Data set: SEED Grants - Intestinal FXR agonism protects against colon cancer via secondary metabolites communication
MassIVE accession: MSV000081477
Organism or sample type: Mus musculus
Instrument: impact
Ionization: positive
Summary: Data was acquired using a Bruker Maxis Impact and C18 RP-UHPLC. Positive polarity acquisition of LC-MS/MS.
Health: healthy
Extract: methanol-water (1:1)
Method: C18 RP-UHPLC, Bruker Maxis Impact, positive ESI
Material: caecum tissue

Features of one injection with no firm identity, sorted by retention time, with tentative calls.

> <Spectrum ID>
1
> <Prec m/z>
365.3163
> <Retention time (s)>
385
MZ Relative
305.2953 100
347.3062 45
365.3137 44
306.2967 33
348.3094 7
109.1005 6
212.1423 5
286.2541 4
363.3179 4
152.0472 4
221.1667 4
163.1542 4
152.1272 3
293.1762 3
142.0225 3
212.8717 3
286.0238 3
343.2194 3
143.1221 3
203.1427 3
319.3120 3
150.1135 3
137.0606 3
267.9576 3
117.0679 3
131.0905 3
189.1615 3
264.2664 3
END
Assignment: Best ion formula, uncertain: C22H41N2O2+. This scan alone may not settle the call.
Peak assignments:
- m/z 109.1005 C8H13+
- m/z 305.2953 C20H37N2+ (C2H4O2 lost)
- m/z 347.3062 C22H39N2O+ (H2O lost)
- m/z 365.3137 C22H41N2O2+ (precursor)

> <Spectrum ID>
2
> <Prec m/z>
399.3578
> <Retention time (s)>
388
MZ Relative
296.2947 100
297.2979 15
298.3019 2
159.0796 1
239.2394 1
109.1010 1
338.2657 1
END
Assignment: Likely pendecamaine, CCCCCCCCCCCCCCCC(=O)NCCC[N+](C)(C)CC(=O)[O-] or a close isomer (C23H46N2O3, [M+H]+). Likely class: Carboxylic acids and derivatives.
Peak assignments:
- m/z 296.2947 C19H38NO+
Possible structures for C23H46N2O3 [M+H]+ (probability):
- pendecamaine, CCCCCCCCCCCCCCCC(=O)NCCC[N+](C)(C)CC(=O)[O-], p=80%
- something else, p=20%

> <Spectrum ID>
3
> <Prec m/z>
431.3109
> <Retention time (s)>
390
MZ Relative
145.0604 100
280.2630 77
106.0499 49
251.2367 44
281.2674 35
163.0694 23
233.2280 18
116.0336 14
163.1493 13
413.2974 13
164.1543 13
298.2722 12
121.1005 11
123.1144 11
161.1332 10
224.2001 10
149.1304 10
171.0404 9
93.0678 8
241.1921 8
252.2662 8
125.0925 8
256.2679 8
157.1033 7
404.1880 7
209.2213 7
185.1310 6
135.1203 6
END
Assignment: [M+H]+ of C22H42N2O6; a weak lead is N-3-hydroxy-13-methyl-hexadecanoyl glycyl-serine, CC(C)CCCCCCCCCCCC(O)CC(=O)NCC(=O)NC(CO)C(=O)O or something close to it. Likely class: Carboxylic acids and derivatives.
Peak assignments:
- m/z 106.0499 C3H8NO3+
- m/z 116.0336 C4H6NO3+
- m/z 121.1005 C9H13+
- m/z 145.0604 C5H9N2O3+
- m/z 171.0404 C6H7N2O4+
- m/z 224.2001 C14H26NO+
- m/z 251.2367 C17H31O+
- m/z 280.2630 C18H34NO+
- m/z 298.2722 C18H36NO2+
Possible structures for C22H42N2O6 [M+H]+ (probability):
- N-3-hydroxy-13-methyl-hexadecanoyl glycyl-serine, CC(C)CCCCCCCCCCCC(O)CC(=O)NCC(=O)NC(CO)C(=O)O, p=60%
- CCCCCCCCCCCCCCC(O)CC(=O)NCC(=O)NC(CO)C(=O)O (in silico), p=4%
- something else, p=36%

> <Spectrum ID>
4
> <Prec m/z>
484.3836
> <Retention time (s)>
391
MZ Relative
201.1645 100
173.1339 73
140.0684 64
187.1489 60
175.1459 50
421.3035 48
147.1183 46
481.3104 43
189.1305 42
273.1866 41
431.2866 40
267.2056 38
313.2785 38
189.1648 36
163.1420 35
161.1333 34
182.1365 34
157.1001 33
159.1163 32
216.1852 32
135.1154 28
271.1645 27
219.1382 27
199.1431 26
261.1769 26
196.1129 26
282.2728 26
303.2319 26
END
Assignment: Best ion formula, uncertain: C24H54NO8+. This spectrum alone may not be enough to confirm it.

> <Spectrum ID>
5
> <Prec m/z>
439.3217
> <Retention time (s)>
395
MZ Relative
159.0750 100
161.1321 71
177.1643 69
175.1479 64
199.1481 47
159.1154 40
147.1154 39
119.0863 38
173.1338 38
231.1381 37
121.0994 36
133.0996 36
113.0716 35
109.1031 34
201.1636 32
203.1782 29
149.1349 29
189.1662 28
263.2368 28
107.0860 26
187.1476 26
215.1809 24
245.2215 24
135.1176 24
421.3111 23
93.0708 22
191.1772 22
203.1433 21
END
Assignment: Best ion formula, uncertain: C29H43O3+. This scan alone may not settle the call.

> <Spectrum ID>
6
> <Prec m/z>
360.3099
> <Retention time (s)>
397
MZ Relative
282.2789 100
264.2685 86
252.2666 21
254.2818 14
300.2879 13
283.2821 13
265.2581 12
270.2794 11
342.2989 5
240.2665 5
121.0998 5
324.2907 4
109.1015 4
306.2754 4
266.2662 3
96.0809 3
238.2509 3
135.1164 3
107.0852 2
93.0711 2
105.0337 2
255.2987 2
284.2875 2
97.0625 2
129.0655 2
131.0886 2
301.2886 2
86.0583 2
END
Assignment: Tentatively the lipid Cer 20:0;O3 (C20H41NO4, [M+H]+).
Peak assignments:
- m/z 264.2685 C18H34N+ (C2H8O4 lost)
- m/z 270.2794 C17H36NO+ (C3H6O3 lost)
- m/z 282.2789 C18H36NO+ (C2H6O3 lost)
- m/z 300.2879 C18H38NO2+ (C2H4O2 lost)
- m/z 342.2989 C20H40NO3+ (H2O lost)

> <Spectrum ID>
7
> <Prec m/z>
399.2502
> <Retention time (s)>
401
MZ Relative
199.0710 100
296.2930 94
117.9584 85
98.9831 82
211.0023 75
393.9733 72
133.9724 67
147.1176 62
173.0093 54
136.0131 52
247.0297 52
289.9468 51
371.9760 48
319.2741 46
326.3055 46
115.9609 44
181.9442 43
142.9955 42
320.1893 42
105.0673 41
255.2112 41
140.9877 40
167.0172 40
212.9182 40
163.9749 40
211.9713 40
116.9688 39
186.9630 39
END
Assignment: Best ion formula, uncertain: C18H40O7P+. This scan alone may not settle the call. Much of the strong signal is not assigned to this ion.

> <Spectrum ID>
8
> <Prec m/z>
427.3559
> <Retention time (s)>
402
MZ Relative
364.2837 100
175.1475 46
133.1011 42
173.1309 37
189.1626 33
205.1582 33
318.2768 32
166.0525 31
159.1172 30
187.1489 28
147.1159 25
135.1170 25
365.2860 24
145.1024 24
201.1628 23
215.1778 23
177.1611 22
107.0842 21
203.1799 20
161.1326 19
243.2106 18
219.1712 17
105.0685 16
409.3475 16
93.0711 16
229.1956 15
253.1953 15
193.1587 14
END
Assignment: Best ion formula, uncertain: C29H47O2+. This scan alone may not settle the call.

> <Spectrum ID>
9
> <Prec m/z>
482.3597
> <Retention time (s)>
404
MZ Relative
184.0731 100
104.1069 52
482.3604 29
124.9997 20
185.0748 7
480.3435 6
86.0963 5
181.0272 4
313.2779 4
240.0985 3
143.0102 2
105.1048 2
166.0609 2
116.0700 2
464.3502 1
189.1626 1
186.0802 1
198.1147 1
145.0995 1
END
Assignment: Likely the lipid LPC O-16:0 (C24H52NO6P, [M+H]+).
Peak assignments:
- m/z 86.0963 C5H12N+
- m/z 104.1069 C5H14NO+
- m/z 124.9997 C2H6O4P+
- m/z 184.0731 C5H15NO4P+
- m/z 482.3604 C24H53NO6P+ (precursor)

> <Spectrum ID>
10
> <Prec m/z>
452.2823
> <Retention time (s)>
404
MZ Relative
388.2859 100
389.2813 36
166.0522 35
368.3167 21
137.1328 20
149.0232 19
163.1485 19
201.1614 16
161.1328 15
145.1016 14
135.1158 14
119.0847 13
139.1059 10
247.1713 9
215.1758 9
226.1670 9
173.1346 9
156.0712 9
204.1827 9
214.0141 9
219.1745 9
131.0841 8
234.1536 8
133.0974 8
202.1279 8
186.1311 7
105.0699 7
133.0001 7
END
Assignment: Best ion formula, uncertain: C25H42NO4S+.

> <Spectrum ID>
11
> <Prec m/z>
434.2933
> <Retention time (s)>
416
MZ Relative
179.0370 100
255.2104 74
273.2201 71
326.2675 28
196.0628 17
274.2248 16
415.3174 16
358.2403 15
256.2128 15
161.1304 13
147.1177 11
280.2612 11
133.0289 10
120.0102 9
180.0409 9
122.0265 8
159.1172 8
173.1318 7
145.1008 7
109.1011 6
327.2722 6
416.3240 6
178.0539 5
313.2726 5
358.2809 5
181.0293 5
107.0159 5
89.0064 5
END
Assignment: [M+H]+ of C22H43NO5S; a weak lead is CCCCCCCCCCCCCCCC(=O)NC(CSCC(O)CO)C(=O)O or something close to it. Likely class: Carboxylic acids and derivatives.
Peak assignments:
- m/z 107.0159 C3H7O2S+
- m/z 109.1011 C8H13+
- m/z 120.0102 C3H6NO2S+
- m/z 122.0265 C3H8NO2S+
- m/z 133.0289 C8H5O2+
- m/z 145.1008 C11H13+
- m/z 159.1172 C12H15+
- m/z 173.1318 C13H17+
- m/z 179.0370 C6H11O4S+
- m/z 196.0628 C6H14NO4S+
- m/z 255.2104 C19H27+
- m/z 273.2201 C19H29O+
- m/z 313.2726 C19H37O3+
- m/z 326.2675 C19H36NO3+
- m/z 358.2403 C19H36NO3S+ (C3H8O2 lost)
Possible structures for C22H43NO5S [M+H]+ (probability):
- CCCCCCCCCCCCCCCC(=O)NC(CSCC(O)CO)C(=O)O, p=67%
- CCCCCCCCCCCCCCCC(=O)NC(CSC(CO)CO)C(=O)O, p=5%
- something else, p=28%

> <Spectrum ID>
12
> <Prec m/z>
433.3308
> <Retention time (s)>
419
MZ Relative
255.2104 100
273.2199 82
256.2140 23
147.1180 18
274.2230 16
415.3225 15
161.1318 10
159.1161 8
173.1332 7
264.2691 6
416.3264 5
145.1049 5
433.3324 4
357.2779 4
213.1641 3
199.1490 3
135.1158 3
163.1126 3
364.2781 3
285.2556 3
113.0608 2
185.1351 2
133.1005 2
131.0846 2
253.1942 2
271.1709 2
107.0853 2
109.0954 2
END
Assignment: [M+H]+ of C27H44O4; a weak lead is Barbourgenin, CC1C2C(CC3C4CCC5CC(O)CCC5(C)C4CCC32C)OC12CCC(CO)CO2 or something close to it.
Peak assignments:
- m/z 159.1161 C12H15+
- m/z 161.1318 C12H17+
- m/z 255.2104 C19H27+
- m/z 273.2199 C19H29O+
- m/z 357.2779 C24H37O2+ (C3H8O2 lost)
- m/z 433.3324 C27H45O4+ (precursor)

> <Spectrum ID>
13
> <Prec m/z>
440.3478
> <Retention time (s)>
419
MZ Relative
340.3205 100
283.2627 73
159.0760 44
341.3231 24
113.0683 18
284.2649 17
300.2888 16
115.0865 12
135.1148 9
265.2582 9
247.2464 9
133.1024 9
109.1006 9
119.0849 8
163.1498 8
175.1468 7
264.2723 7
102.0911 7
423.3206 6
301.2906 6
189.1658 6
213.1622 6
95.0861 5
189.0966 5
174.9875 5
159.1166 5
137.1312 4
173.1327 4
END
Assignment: Likely the lipid FA 18:1 amide of citrulline (C24H45N3O4, [M+H]+).
Peak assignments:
- m/z 95.0861 C7H11+
- m/z 102.0911 C5H12NO+
- m/z 109.1006 C8H13+
- m/z 115.0865 C5H11N2O+
- m/z 119.0849 C9H11+
- m/z 137.1312 C10H17+
- m/z 159.0760 C6H11N2O3+
- m/z 159.1166 C12H15+
- m/z 175.1468 C13H19+
- m/z 213.1622 C16H21+
- m/z 283.2627 C18H35O2+
- m/z 300.2888 C18H38NO2+
- m/z 340.3205 C21H42NO2+
- m/z 423.3206 C24H43N2O4+ (NH3 lost)

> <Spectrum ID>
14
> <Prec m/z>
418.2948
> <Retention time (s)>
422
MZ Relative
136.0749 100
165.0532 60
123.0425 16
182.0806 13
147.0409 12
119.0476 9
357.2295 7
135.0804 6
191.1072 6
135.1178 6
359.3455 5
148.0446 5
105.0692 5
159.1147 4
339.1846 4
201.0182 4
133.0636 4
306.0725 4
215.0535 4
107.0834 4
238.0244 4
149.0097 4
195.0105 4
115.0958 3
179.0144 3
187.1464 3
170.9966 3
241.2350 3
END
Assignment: Likely the lipid FA 16:1 amide of tyrosine (C25H39NO4, [M+H]+).
Peak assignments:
- m/z 105.0692 C8H9+
- m/z 135.0804 C9H11O+
- m/z 136.0749 C8H10NO+
- m/z 182.0806 C9H12NO3+
- m/z 191.1072 C12H15O2+

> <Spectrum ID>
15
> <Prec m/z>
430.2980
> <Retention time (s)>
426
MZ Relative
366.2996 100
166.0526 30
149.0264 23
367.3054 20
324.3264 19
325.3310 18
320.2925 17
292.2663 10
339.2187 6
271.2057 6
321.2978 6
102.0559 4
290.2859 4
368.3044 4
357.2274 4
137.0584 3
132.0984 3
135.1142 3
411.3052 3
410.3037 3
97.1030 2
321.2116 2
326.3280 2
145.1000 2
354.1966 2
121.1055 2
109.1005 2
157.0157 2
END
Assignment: C23H44NO4S+; most likely C23H43NO4S as [M+H]+. No structure assigned. Likely class: Carboxylic acids and derivatives. This scan alone may not settle the call.
Peak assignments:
- m/z 149.0264 C5H9O3S+
- m/z 166.0526 C5H12NO3S+
- m/z 320.2925 C21H38NO+
- m/z 324.3264 C21H42NO+
- m/z 366.2996 C22H40NO3+ (CH4OS lost)

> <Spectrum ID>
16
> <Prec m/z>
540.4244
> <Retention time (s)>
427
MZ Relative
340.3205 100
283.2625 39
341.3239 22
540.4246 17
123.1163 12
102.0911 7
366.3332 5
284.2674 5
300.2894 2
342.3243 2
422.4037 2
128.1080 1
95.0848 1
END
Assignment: C31H58NO6+; most likely C31H57NO6 as [M+H]+. No structure assigned. Likely class: Fatty Acyls.
Peak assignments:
- m/z 102.0911 C5H12NO+
- m/z 123.1163 C9H15+
- m/z 283.2625 C18H35O2+
- m/z 340.3205 C21H42NO2+
- m/z 540.4246 C31H58NO6+ (precursor)
Possible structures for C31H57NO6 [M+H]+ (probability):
- CCCCCCCCCCCCCCCC(=O)OCCN1C(C)(C)CC(OC(=O)CCC(=O)O)CC1(C)C (in silico), p=23%
- something else, p=77%

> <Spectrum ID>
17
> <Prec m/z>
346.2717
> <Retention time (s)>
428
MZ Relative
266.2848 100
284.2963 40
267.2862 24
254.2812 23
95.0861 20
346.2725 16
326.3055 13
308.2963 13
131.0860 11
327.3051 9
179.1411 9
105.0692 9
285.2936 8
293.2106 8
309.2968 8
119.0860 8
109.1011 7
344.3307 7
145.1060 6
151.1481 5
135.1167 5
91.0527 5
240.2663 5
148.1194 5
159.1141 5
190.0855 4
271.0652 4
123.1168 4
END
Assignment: Tentatively the lipid NAE 18:2 (C20H37NO2, [M+Na]+).
Peak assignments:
- m/z 95.0861 C7H11+
- m/z 105.0692 C8H9+
- m/z 109.1011 C8H13+
- m/z 119.0860 C9H11+
- m/z 123.1168 C9H15+
- m/z 131.0860 C10H11+
- m/z 135.1167 C10H15+
- m/z 151.1481 C11H19+
- m/z 179.1411 C10H20NaO+
- m/z 266.2848 C18H36N+ (C2HNaO2 lost)
- m/z 346.2725 C20H37NNaO2+ (precursor)

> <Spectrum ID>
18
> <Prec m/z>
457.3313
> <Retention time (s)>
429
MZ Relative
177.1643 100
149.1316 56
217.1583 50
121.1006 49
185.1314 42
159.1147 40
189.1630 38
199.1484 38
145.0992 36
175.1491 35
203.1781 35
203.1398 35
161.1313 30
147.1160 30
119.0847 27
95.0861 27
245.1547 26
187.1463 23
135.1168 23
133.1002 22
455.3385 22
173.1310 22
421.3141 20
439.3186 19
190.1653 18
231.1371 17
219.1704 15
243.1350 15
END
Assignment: C29H45O4+; most likely C29H44O4 as [M+H]+. No structure assigned.
Peak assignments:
- m/z 95.0861 C7H11+
- m/z 119.0847 C9H11+
- m/z 121.1006 C9H13+
- m/z 133.1002 C10H13+
- m/z 135.1168 C10H15+
- m/z 147.1160 C11H15+
- m/z 149.1316 C11H17+
- m/z 161.1313 C12H17+
- m/z 177.1643 C13H21+
- m/z 185.1314 C14H17+
- m/z 189.1630 C14H21+
- m/z 199.1484 C15H19+
- m/z 203.1781 C15H23+
- m/z 217.1583 C15H21O+
- m/z 231.1371 C15H19O2+
- m/z 439.3186 C29H43O3+ (H2O lost)

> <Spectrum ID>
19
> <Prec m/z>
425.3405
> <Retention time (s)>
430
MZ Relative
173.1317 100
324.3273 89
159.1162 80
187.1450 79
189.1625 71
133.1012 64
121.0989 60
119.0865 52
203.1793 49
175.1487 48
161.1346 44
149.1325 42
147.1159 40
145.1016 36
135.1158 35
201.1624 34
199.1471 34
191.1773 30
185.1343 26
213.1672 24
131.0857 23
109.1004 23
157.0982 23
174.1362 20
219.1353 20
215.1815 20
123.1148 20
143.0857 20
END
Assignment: Best ion formula, uncertain: C29H45O2+.
Peak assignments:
- m/z 109.1004 C8H13+
- m/z 131.0857 C10H11+
- m/z 133.1012 C10H13+
- m/z 135.1158 C10H15+
- m/z 143.0857 C11H11+
- m/z 145.1016 C11H13+
- m/z 147.1159 C11H15+
- m/z 149.1325 C11H17+
- m/z 159.1162 C12H15+
- m/z 173.1317 C13H17+
- m/z 175.1487 C13H19+
- m/z 189.1625 C14H21+
- m/z 199.1471 C15H19+
- m/z 201.1624 C15H21+
- m/z 203.1793 C15H23+
